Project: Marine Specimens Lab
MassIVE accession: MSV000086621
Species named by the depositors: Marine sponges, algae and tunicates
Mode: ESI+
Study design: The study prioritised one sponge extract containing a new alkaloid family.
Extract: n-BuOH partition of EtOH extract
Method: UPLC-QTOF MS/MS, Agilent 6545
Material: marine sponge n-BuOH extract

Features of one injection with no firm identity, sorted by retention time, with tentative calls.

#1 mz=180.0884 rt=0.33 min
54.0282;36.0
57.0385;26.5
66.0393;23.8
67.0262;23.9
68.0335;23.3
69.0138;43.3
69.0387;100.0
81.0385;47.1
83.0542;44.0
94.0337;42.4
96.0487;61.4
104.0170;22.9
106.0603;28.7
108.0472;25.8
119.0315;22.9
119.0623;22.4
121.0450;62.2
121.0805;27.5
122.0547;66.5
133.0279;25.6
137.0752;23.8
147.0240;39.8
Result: The ion is C7H10N5O+. A better scan would help confirm this. Much of the strong signal is not assigned to this ion.

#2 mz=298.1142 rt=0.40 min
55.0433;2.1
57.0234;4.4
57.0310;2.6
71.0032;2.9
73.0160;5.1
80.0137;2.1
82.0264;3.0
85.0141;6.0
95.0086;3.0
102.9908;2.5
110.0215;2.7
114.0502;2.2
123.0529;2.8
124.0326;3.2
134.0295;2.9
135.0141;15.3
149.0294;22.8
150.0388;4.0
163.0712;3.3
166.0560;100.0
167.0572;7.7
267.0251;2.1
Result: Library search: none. No confident formula.

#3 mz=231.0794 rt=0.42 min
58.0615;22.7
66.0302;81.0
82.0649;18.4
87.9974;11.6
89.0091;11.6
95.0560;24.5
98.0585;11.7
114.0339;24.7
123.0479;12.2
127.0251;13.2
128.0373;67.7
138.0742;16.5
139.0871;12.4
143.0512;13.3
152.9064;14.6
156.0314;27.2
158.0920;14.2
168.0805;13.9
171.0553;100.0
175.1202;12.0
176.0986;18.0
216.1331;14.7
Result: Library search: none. No confident formula. Low-mass fragments fit 82.0649 C5H8N+.

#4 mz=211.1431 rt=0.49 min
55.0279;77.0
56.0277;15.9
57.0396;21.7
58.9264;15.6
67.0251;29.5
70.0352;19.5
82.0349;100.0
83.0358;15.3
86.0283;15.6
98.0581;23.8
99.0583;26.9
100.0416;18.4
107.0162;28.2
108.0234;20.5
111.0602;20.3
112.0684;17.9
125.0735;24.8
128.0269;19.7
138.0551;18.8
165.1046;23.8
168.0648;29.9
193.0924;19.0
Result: Tentative composition C11H19N2O2+. Another ion of the same compound would help confirm this. Much of the strong signal is not assigned to this ion.

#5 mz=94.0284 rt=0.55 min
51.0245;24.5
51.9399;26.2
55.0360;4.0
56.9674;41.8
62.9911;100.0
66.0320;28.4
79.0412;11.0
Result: Tentative composition C5H4NO+. May be an in-source fragment. Much of the strong signal is not assigned to this ion.

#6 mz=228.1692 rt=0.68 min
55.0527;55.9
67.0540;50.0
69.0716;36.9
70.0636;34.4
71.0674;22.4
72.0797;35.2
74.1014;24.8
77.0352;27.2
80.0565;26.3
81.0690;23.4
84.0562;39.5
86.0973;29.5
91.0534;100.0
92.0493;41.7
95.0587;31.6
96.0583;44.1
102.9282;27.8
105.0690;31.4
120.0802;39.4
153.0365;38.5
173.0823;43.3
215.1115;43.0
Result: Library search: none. Ranked ion formulas (unconfirmed): C11H22N3O2+ 0.18. Low-mass fragments fit 86.0973 C5H12N+, 72.0797 C4H10N+, 70.0636 C4H8N+, 55.0527 C4H7+.

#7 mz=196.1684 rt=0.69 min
55.0568;14.7
61.0114;6.4
67.0556;8.7 (C5H7+)
69.0704;7.6 (C5H9+)
70.0654;100.0 (C4H8N+)
71.0685;10.3
72.9368;5.9
73.0313;6.5
73.9364;9.3
77.0388;11.1 (C6H5+)
79.0555;10.4 (C6H7+)
81.0688;5.5 (C6H9+)
82.0669;8.0
84.0506;6.8
85.0850;5.9
89.0388;6.3 (C7H5+)
93.0715;8.0
94.0645;9.2 (C6H8N+)
105.0709;7.5 (C8H9+ loss of C4H13NO)
117.0556;6.9
130.0629;5.2
166.1204;5.1
Result: Ion C12H22NO+, likely [M+H]+ of C12H21NO; structure open. Confidence 0.83.

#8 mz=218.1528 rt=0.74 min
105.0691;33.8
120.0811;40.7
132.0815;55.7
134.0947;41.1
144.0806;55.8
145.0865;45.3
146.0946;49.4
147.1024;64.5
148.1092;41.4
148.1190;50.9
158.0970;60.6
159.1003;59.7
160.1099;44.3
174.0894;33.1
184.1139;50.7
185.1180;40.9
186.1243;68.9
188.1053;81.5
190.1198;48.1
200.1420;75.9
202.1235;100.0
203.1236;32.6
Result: The ion is C14H20NO+. Much of the strong signal is not assigned to this ion.
